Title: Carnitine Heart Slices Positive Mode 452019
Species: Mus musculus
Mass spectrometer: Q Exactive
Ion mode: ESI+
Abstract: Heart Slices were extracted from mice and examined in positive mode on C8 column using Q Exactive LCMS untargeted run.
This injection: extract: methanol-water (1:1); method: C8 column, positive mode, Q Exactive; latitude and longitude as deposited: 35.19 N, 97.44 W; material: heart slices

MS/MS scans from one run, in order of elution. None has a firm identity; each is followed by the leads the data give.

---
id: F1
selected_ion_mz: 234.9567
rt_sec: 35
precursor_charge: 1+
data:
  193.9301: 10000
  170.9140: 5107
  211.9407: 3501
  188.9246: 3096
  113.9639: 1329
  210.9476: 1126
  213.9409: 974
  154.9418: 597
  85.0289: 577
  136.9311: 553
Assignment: Likely inorganic or metal-containing ion.

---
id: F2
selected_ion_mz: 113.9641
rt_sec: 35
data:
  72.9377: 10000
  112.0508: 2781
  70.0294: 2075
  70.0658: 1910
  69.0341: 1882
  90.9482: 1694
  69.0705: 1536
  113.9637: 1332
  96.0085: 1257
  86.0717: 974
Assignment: No formula scored well. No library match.

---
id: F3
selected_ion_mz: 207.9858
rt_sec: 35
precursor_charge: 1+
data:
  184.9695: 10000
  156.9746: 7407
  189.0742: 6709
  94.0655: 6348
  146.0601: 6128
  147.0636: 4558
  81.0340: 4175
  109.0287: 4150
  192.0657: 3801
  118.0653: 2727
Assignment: Likely inorganic or metal-containing ion. A better scan would help confirm this.
